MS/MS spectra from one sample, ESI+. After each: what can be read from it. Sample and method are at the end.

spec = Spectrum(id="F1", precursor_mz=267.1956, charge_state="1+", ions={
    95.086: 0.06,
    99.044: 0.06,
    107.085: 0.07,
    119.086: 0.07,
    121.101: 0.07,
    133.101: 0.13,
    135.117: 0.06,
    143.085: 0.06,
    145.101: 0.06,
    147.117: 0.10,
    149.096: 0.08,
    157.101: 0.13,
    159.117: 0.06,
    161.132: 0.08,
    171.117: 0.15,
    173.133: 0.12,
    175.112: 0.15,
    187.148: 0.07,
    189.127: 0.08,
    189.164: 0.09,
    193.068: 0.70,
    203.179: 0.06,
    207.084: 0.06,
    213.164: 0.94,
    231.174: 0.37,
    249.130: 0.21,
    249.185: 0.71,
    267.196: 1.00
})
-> Ion C16H27O3+, likely [M+H]+ of C16H26O3; structure open. Estimated probability 0.89. Elutes at 7.5 min.
Peaks: 95.086 C7H11+; 99.044 C5H7O2+; 107.085 C8H11+; 119.086 C9H11+; 135.117 C10H15+; 143.085 C11H11+; 145.101 C11H13+; 147.117 C11H15+; 149.096 C10H13O+; 161.132 C12H17+; 171.117 C13H15+ loss of C3H12O3; 173.133 C13H17+ loss of C3H10O3; 187.148 C14H19+ loss of C2H8O3; 189.127 C13H17O+ loss of C3H10O2; 189.164 C14H21+ loss of C2H6O3; 203.179 C15H23+ loss of CH2O2 + H2O; 213.164 C16H21+ loss of 3 H2O; 231.174 C16H23O+ loss of 2 H2O; 249.185 C16H25O2+ loss of H2O; 267.196 precursor

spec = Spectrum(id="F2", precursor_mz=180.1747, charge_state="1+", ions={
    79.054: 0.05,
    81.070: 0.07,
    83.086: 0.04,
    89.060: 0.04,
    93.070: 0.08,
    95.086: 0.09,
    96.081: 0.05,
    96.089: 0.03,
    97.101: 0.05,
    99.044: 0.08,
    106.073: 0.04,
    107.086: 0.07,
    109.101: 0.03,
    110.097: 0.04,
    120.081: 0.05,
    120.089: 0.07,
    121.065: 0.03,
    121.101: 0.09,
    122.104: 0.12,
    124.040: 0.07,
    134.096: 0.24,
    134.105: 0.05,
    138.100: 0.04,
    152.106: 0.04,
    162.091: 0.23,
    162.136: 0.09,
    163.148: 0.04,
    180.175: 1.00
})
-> Composition C12H22N+; not identified further. Possibly formed in the source. Elutes at 7.5 min.

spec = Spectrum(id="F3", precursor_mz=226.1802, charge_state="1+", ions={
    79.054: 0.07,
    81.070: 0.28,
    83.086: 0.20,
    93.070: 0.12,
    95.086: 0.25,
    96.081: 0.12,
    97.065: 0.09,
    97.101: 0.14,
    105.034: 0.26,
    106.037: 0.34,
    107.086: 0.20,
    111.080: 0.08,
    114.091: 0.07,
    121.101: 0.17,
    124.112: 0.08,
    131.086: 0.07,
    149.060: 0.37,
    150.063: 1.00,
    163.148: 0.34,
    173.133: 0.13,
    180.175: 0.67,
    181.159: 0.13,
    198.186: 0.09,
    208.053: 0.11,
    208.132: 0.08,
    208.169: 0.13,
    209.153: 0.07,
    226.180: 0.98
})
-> Best ion formula, uncertain: C13H24NO2+. Estimated probability 0.84. Elutes at 7.5 min.
Peaks: 79.054 C6H7+; 81.070 C6H9+; 83.086 C6H11+; 93.070 C7H9+; 95.086 C7H11+; 96.081 C6H10N+; 97.065 C6H9O+; 97.101 C7H13+; 105.034 C7H5O+; 107.086 C8H11+; 111.080 C7H11O+; 114.091 C6H12NO+; 124.112 C8H14N+; 131.086 C10H11+ loss of C3H13NO2; 163.148 C12H19+ loss of CH5NO2; 173.133 C13H17+ loss of 2 H2O + NH3; 180.175 C12H22N+ loss of CH2O2; 181.159 C12H21O+ loss of CH3NO; 198.186 C12H24NO+ loss of CO; 208.169 C13H22NO+ loss of H2O; 209.153 C13H21O2+ loss of NH3; 226.180 precursor

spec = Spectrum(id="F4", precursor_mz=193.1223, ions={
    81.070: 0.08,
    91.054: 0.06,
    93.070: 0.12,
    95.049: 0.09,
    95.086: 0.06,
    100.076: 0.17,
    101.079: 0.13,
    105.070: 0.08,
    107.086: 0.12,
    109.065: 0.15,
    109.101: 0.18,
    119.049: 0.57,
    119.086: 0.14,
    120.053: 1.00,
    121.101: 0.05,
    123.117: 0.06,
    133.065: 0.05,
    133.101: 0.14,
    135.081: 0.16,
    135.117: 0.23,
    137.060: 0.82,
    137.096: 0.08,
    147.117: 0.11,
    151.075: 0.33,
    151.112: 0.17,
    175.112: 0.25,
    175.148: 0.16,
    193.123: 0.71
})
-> Composition C12H17O2+; not identified further. Estimated probability 1.00. Elutes at 7.5 min.
Peaks: 81.070 C6H9+; 91.054 C7H7+; 93.070 C7H9+; 95.049 C6H7O+ loss of C6H10O; 95.086 C7H11+ loss of C5H6O2; 105.070 C8H9+ loss of C4H8O2; 107.086 C8H11+ loss of C4H6O2; 109.065 C7H9O+ loss of C5H8O; 109.101 C8H13+ loss of C4H4O2; 119.049 C8H7O+ loss of C4H10O; 119.086 C9H11+ loss of C3H6O2; 123.117 C9H15+ loss of C3H2O2; 133.065 C9H9O+ loss of C3H8O; 135.081 C9H11O+ loss of C3H6O; 135.117 C10H15+ loss of C2H2O2; 137.060 C8H9O2+ loss of C4H8; 137.096 C9H13O+ loss of C3H4O; 147.117 C11H15+ loss of CH2O2; 151.075 C9H11O2+ loss of C3H6; 151.112 C10H15O+ loss of C2H2O; 175.112 C12H15O+ loss of H2O; 193.123 precursor

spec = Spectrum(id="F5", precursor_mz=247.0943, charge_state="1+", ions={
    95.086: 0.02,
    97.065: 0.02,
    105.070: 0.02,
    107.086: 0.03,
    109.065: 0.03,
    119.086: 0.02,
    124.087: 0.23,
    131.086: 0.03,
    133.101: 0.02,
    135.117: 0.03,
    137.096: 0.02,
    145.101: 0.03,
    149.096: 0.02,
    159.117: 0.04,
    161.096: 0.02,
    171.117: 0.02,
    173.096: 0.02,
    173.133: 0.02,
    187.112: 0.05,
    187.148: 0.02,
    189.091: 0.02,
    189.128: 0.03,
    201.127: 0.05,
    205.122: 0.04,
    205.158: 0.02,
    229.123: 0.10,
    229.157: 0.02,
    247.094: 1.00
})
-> Ion C12H16NaO4+, likely [M+Na]+ of C12H16O4; structure open. Elutes at 7.6 min.

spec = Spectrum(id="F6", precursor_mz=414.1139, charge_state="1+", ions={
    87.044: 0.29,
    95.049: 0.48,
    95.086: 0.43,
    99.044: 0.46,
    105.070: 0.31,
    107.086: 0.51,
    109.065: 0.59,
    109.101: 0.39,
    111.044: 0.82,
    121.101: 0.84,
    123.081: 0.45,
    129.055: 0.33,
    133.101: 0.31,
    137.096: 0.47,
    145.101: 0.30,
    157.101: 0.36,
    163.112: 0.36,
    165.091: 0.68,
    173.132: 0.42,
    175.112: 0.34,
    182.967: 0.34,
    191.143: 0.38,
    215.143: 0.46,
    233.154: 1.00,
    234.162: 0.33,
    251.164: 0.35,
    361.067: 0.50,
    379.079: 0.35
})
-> Low-mass fragments fit 173.132 C13H17+, 165.091 C10H13O2+, 163.112 C11H15O+, 157.101 C12H13+, 145.101 C11H13+, 137.096 C9H13O+, 129.055 C6H9O3+, 111.044 C6H7O2+, 109.101 C8H13+, 109.065 C7H9O+, 107.086 C8H11+, 105.070 C8H9+, 99.044 C5H7O2+, 95.086 C7H11+, 95.049 C6H7O+, 87.044 C4H7O2+. Formula candidates: C19H25ClNO5S+ 0.10. Elutes at 7.6 min.

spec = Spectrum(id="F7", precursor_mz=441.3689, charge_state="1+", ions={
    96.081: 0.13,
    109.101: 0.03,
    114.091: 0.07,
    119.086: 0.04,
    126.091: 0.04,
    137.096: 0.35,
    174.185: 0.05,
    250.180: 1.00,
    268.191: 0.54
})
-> Low-mass fragments fit 137.096 C9H13O+, 114.091 C6H12NO+, 96.081 C6H10N+. Formula candidates: C25H49N2O4+ 0.28. Elutes at 7.6 min.

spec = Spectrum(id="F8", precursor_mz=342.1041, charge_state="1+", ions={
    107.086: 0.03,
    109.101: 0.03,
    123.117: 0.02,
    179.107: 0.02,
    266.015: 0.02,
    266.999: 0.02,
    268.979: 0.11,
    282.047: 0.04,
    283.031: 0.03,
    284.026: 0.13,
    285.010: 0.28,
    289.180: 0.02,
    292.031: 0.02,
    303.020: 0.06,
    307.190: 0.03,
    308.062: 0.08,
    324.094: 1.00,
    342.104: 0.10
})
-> Mass differences fit H2O to 324.094. Formula candidates: C15H21ClN3O2S+ 0.13. Elutes at 7.6 min.

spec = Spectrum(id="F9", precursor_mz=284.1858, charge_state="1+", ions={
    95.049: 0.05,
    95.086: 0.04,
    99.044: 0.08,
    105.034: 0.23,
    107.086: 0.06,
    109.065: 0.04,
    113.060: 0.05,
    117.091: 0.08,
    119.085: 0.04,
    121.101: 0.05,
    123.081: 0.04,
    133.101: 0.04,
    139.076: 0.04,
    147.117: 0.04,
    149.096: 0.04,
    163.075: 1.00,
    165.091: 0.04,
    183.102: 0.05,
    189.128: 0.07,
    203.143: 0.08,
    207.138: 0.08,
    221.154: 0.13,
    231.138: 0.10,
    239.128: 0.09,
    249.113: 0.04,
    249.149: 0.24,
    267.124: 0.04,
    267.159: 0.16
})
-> Ion C15H26NO4+, likely [M+NH4]+ of C15H22O4; structure open. Elutes at 7.6 min.

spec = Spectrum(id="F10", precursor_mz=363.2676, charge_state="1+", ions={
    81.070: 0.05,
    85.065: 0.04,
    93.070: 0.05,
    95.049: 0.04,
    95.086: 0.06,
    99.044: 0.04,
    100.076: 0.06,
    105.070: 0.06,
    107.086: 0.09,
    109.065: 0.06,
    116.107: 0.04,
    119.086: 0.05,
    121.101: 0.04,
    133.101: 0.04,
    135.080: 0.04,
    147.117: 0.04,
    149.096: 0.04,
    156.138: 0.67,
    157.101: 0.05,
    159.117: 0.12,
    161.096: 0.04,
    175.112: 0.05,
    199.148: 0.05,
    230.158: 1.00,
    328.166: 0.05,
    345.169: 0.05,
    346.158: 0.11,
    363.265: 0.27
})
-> Low-mass fragments fit 159.117 C12H15+, 157.101 C12H13+, 156.138 C9H18NO+, 119.086 C9H11+, 109.065 C7H9O+, 107.086 C8H11+, 105.070 C8H9+, 100.076 C5H10NO+, 95.086 C7H11+. Elutes at 7.7 min.

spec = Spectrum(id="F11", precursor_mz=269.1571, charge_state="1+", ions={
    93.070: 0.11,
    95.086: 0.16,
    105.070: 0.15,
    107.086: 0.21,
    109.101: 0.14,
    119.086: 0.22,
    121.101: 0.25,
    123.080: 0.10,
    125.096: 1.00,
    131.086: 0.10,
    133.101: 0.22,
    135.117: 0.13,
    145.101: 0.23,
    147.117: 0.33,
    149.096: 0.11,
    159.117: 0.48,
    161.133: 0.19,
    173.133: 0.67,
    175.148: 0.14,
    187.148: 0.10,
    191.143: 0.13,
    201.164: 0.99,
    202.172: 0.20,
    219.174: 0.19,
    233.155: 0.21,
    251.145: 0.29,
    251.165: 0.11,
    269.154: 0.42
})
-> Ion C15H25O2S+, likely [M+H]+ of C15H24O2S; structure open. Estimated probability 0.72. Elutes at 7.7 min.
Peaks: 93.070 C7H9+; 95.086 C7H11+; 105.070 C8H9+; 107.086 C8H11+; 109.101 C8H13+; 119.086 C9H11+; 125.096 C8H13O+; 131.086 C10H11+; 135.117 C10H15+; 145.101 C11H13+; 147.117 C11H15+; 149.096 C10H13O+; 159.117 C12H15+; 161.133 C12H17+; 173.133 C13H17+ loss of C2H8O2S; 175.148 C13H19+ loss of C2H6O2S; 187.148 C14H19+ loss of CH6O2S; 191.143 C13H19O+ loss of C2H6OS; 201.164 C15H21+ loss of H4O2S; 202.172 C15H22+•; 219.174 C15H23O+ loss of H2OS; 233.155 C15H21O2+ loss of H4S; 269.154 precursor

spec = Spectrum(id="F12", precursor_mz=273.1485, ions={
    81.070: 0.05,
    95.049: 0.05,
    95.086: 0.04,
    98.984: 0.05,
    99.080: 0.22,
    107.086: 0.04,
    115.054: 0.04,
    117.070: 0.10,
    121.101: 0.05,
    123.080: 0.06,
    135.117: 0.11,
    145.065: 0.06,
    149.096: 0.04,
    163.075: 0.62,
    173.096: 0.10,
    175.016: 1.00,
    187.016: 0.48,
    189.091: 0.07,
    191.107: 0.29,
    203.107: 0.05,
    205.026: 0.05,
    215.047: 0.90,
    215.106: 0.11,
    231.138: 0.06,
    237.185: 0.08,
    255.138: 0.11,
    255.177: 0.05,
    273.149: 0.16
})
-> Composition C17H21O3+; not identified further. A better scan would help confirm this. Some main peaks are unassigned, so the spectrum may be mixed. Elutes at 7.7 min.

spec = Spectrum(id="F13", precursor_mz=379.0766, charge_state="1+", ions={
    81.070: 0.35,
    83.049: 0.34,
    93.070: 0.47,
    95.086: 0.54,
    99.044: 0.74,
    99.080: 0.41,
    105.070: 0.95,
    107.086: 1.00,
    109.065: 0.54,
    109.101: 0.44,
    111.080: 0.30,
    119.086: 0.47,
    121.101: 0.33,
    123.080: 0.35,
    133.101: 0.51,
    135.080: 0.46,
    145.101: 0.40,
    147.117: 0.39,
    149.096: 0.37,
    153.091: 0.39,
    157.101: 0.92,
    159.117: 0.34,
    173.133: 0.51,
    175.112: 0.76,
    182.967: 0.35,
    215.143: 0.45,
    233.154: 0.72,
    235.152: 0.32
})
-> Low-mass fragments fit 173.133 C13H17+, 159.117 C12H15+, 157.101 C12H13+, 153.091 C9H13O2+, 149.096 C10H13O+, 147.117 C11H15+, 145.101 C11H13+, 135.080 C9H11O+, 119.086 C9H11+, 111.080 C7H11O+, 109.101 C8H13+, 109.065 C7H9O+, 107.086 C8H11+, 105.070 C8H9+, 99.080 C6H11O+, 99.044 C5H7O2+, 95.086 C7H11+, 93.070 C7H9+, 83.049 C5H7O+, 81.070 C6H9+. Elutes at 7.7 min.

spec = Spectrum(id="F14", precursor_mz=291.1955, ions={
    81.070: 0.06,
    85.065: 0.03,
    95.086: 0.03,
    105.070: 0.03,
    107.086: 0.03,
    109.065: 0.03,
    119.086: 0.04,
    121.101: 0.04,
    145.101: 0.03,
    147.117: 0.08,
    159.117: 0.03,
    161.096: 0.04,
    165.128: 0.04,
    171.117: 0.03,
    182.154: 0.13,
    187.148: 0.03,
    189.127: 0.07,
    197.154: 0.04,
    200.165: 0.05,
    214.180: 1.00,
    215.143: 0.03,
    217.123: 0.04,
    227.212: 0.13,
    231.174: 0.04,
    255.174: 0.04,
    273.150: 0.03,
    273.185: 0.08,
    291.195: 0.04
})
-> Ion C18H27O3+, likely [M+H]+ of C18H26O3; structure open. Some main peaks are unassigned, so the spectrum may be mixed. Elutes at 7.7 min.

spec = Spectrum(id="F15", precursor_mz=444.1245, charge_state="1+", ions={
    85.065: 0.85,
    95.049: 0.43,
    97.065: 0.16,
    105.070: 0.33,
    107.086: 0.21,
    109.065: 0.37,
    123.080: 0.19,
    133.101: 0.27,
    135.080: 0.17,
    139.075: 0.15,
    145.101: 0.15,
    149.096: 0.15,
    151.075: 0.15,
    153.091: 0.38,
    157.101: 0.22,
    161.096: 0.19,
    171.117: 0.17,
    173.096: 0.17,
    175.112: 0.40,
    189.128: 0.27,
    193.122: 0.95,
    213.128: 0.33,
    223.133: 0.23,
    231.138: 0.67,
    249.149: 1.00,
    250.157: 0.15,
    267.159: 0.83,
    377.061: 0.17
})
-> Low-mass fragments fit 171.117 C13H15+, 157.101 C12H13+, 153.091 C9H13O2+, 151.075 C9H11O2+, 149.096 C10H13O+, 145.101 C11H13+, 139.075 C8H11O2+, 135.080 C9H11O+, 109.065 C7H9O+, 107.086 C8H11+, 105.070 C8H9+, 97.065 C6H9O+, 95.049 C6H7O+, 85.065 C5H9O+. Formula candidates: C17H22N3O11+ 0.41. Elutes at 7.8 min.

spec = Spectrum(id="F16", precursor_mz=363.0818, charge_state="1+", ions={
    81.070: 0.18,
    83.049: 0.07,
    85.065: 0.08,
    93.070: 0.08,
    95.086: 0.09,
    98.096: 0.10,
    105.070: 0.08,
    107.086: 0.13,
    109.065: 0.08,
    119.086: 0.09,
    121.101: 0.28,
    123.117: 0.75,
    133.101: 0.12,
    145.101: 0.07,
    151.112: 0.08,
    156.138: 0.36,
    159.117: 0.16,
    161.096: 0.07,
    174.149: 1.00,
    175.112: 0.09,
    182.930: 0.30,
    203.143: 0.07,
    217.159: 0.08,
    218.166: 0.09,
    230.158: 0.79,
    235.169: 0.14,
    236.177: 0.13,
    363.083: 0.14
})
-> Low-mass fragments fit 159.117 C12H15+, 156.138 C9H18NO+, 151.112 C10H15O+, 145.101 C11H13+, 123.117 C9H15+, 119.086 C9H11+, 109.065 C7H9O+, 107.086 C8H11+, 105.070 C8H9+, 98.096 C6H12N+, 95.086 C7H11+, 93.070 C7H9+, 85.065 C5H9O+, 83.049 C5H7O+, 81.070 C6H9+. Elutes at 7.8 min.

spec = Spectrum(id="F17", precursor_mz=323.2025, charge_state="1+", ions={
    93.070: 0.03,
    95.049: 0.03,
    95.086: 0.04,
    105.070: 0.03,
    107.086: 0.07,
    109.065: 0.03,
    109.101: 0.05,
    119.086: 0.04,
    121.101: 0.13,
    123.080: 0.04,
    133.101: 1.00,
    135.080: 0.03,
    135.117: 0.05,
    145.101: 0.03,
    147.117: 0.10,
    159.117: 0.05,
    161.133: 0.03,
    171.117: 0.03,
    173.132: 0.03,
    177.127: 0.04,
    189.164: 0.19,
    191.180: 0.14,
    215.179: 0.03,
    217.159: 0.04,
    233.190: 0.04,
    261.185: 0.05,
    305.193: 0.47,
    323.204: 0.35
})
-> Best ion formula, uncertain: C19H31O2S+. Estimated probability 0.74. Elutes at 7.8 min.
Peaks: 107.086 C8H11+; 109.101 C8H13+; 135.117 C10H15+; 147.117 C11H15+; 159.117 C12H15+; 189.164 C14H21+; 191.180 C14H23+; 261.185 C17H25O2+ loss of C2H6S; 305.193 C19H29OS+ loss of H2O; 323.204 precursor

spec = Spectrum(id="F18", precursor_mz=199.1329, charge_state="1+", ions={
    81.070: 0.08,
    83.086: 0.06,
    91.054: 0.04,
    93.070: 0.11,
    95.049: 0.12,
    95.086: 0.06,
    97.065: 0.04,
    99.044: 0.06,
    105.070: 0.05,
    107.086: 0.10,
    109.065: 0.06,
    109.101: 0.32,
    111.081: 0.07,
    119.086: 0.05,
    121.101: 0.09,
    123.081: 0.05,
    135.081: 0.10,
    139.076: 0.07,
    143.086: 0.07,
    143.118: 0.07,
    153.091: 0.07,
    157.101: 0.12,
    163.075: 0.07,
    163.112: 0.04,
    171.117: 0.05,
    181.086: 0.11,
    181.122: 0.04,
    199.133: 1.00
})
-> Ion C11H19O3+, likely [M+H]+ of C11H18O3; structure open. Estimated probability 0.88. Elutes at 7.8 min.
Peaks: 81.070 C6H9+; 83.086 C6H11+; 91.054 C7H7+; 93.070 C7H9+; 95.049 C6H7O+; 95.086 C7H11+; 97.065 C6H9O+; 99.044 C5H7O2+; 105.070 C8H9+ loss of C3H10O3; 107.086 C8H11+ loss of C3H8O3; 109.065 C7H9O+ loss of C4H10O2; 109.101 C8H13+ loss of C3H6O3; 111.081 C7H11O+ loss of C4H8O2; 119.086 C9H11+ loss of C2H8O3; 135.081 C9H11O+ loss of C2H8O2; 139.076 C8H11O2+ loss of C3H8O; 153.091 C9H13O2+ loss of C2H6O; 163.112 C11H15O+ loss of 2 H2O; 181.122 C11H17O2+ loss of H2O; 199.133 precursor

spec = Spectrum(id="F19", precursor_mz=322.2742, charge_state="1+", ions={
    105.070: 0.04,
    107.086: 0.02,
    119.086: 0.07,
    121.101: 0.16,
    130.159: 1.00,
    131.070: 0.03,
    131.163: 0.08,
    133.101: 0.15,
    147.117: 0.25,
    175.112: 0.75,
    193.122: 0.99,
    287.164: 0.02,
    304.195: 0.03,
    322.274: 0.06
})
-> Ion C20H36NO2+, likely [M+H]+ of C20H35NO2; structure open. Estimated probability 0.76. Elutes at 7.9 min.
Peaks: 119.086 C9H11+; 130.159 C8H20N+; 147.117 C11H15+; 175.112 C12H15O+; 193.122 C12H17O2+; 322.274 precursor

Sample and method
Source given for the study: environmental samples
MS platform: Q Exactive
Study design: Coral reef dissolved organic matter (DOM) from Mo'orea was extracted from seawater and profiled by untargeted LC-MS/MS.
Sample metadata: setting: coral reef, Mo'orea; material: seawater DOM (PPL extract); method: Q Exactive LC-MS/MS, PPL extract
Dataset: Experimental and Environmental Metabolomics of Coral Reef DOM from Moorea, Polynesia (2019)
